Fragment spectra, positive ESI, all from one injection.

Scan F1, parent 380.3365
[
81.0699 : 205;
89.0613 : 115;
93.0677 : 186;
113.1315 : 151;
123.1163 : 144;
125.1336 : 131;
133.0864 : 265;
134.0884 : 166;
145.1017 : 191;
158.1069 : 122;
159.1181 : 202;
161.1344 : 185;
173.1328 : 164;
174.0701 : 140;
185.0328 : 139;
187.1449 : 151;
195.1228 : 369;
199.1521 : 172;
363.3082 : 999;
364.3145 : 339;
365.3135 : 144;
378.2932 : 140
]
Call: Tentatively 3,6,9,12-Tetraoxatetracosan-1-ol, CCCCCCCCCCCCOCCOCCOCCOCCO or a related isomer (C20H42O5, [M+NH4]+). Observed at 7.0 min.

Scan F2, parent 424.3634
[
85.0997 : 62;
89.0590 : 163;
99.1180 : 53 [C7H15+];
125.0655 : 49;
133.0871 : 125;
157.1070 : 36;
177.1123 : 118;
195.1209 : 65;
209.1126 : 35;
213.2177 : 68;
217.1986 : 37;
221.1389 : 38;
239.1484 : 203 [C10H23O6+];
257.2467 : 44;
301.2709 : 51;
365.3216 : 36;
405.3015 : 41;
405.3525 : 38;
407.3359 : 999 [C22H47O6+];
408.3399 : 304;
409.3419 : 92;
424.3610 : 152 [precursor]
]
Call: Likely Laureth-5, CCCCCCCCCCCCOCCOCCOCCOCCOCCO or a close isomer (C22H46O6, [M+NH4]+). Observed at 7.0 min.
Chance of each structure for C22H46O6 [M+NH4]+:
  0.83 Laureth-5, CCCCCCCCCCCCOCCOCCOCCOCCOCCO
  0.17 not listed

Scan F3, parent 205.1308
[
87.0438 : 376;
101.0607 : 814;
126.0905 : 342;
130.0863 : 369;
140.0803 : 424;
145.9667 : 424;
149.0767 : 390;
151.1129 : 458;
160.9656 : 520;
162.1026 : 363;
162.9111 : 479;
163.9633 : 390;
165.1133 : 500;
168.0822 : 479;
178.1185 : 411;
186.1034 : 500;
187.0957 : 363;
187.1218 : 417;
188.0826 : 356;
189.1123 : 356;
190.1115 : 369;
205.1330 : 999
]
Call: Fragments with one fitting formula: 151.1129 C10H15O+. No confident formula. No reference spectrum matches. Observed at 9.8 min.

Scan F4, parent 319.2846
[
85.1044 : 97;
89.0599 : 866;
97.0674 : 127;
97.1008 : 83 [C7H13+];
99.1163 : 123 [C7H15+];
111.1176 : 77 [C8H15+];
121.1044 : 80;
124.0781 : 111;
125.0966 : 122 [C8H13O+];
133.0856 : 592;
151.0966 : 999 [C6H15O4+];
152.1006 : 85;
153.1060 : 81;
179.1239 : 83;
184.1259 : 113;
190.0810 : 85;
222.0568 : 78;
251.1108 : 86;
255.2102 : 86;
300.2612 : 80;
305.1972 : 80;
319.2822 : 440 [precursor]
]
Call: Tentatively Triethylene Glycol Monododecyl Ether, CCCCCCCCCCCCOCCOCCOCCO or a related isomer (C18H38O4, [M+H]+). Observed at 7.0 min.
Chance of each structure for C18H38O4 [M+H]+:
  0.31 Triethylene Glycol Monododecyl Ether, CCCCCCCCCCCCOCCOCCOCCO
  0.69 not listed

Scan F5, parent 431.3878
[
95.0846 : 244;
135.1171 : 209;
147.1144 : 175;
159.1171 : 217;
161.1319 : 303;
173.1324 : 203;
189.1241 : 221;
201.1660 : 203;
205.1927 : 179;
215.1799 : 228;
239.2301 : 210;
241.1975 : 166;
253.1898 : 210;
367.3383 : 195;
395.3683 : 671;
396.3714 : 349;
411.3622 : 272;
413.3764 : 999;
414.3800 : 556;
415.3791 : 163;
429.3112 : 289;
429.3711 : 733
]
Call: Composition C29H51O2+; not identified further. Observed at 7.7 min.

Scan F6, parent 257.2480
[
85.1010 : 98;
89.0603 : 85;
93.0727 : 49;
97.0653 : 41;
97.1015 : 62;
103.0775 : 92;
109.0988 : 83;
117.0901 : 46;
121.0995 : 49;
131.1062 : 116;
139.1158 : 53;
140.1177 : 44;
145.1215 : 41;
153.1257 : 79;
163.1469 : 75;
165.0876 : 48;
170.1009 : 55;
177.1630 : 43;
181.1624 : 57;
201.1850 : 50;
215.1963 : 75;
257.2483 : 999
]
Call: Ion C16H33O2+, likely [M+H]+ of C16H32O2; structure open. Observed at 8.0 min.

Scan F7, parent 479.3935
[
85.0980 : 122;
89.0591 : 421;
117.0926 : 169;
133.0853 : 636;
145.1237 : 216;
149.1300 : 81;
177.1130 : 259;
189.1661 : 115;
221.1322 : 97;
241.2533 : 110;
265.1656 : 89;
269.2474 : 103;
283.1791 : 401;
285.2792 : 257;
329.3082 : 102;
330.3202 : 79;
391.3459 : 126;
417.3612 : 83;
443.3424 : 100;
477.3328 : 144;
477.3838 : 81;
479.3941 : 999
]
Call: Ion C26H55O7+, likely [M+H]+ of C26H54O7; structure open. Observed at 7.6 min.

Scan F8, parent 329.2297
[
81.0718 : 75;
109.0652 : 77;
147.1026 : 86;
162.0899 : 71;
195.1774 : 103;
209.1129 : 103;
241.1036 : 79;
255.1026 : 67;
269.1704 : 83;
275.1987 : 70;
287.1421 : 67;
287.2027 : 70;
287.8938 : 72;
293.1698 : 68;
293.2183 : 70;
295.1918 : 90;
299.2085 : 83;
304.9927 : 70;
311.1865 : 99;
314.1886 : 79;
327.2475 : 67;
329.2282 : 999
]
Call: Precursor loses 3 H2O to 275.1987. Fragments with one fitting formula: 109.0652 C7H9O+. No confident formula. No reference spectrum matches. Observed at 9.8 min.

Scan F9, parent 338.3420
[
93.0691 : 34 [C7H9+];
95.0852 : 47 [C7H11+];
97.1017 : 24 [C7H13+];
100.0765 : 42 [C5H10NO+];
109.1017 : 28 [C8H13+];
114.0883 : 30;
121.1022 : 29 [C9H13+];
123.1189 : 62;
135.1194 : 30;
137.1320 : 35 [C10H17+];
141.9829 : 28;
149.1302 : 28;
170.1517 : 32;
198.1826 : 23;
226.2159 : 35 [C14H28NO+];
240.2310 : 22 [C15H30NO+];
268.2636 : 24 [C17H34NO+];
296.3436 : 21;
303.3050 : 59 [C22H39+];
321.3162 : 137 [C22H41O+];
322.3191 : 30;
338.3432 : 999 [precursor]
]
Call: Ion C22H44NO+, likely [M+H]+ of C22H43NO; structure open. Observed at 8.8 min.

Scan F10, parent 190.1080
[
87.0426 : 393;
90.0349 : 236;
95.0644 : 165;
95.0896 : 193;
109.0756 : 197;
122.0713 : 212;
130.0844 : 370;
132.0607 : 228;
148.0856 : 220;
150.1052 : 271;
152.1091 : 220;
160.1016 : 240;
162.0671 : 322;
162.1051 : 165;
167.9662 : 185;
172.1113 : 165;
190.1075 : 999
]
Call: Ion formula probably C8H16NO4+. This scan alone may not settle the call. Some main peaks are unassigned, so the spectrum may be mixed. Observed at 9.8 min.

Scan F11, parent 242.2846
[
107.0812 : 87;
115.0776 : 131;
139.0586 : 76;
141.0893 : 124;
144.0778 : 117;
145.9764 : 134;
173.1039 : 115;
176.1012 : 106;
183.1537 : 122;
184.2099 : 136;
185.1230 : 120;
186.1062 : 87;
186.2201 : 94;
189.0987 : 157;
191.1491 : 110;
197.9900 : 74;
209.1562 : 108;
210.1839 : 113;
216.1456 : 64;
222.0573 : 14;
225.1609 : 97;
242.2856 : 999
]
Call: Ion formula probably C16H36N+. Observed at 9.5 min.

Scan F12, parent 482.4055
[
85.0997 : 32;
87.0511 : 31;
89.0593 : 148;
97.1001 : 39;
111.1181 : 28;
113.1322 : 24;
133.0862 : 351;
134.0870 : 26;
141.1686 : 27;
177.1118 : 107;
178.1167 : 28;
183.2140 : 63;
195.1269 : 40;
239.1494 : 39;
271.2624 : 36;
283.1759 : 529 [C12H27O7+];
284.1801 : 52;
315.2915 : 23;
465.3792 : 999 [C25H53O7+];
466.3821 : 232;
467.3855 : 70;
482.4052 : 624 [precursor]
]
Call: Ion C25H56NO7+, likely [M+NH4]+ of C25H52O7; structure open. Observed at 7.2 min.
Chance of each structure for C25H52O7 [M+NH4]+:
  0.33 CCCCCCCCCCCCCOCCOCCOCCOCCOCCOCCO
  0.15 CC(C)CCCCCCCCCCOCCOCCOCCOCCOCCOCCO
  0.52 not listed

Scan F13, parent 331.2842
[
95.0859 : 246 [C7H11+];
97.1021 : 144 [C7H13+];
99.1150 : 85;
109.1004 : 111 [C8H13+];
113.1322 : 91 [C8H17+];
115.0753 : 80 [C6H11O2+];
122.1019 : 82;
139.0795 : 98;
140.1483 : 79;
151.1029 : 79;
165.1566 : 89;
179.1372 : 79;
201.1237 : 79;
221.2161 : 88;
222.2377 : 108;
239.2376 : 519 [C16H31O+];
240.2386 : 187;
257.2246 : 91;
313.2747 : 999 [C19H37O3+];
314.2767 : 190;
315.2748 : 99;
329.2299 : 160
]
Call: Tentatively the lipid MG 16:0 (C19H38O4, [M+H]+). Observed at 7.5 min.

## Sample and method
Source: Homo sapiens
Acquired on: maXis
This injection: material: house floor surface swab
Study: Amazon urbanization skin and environmental samples
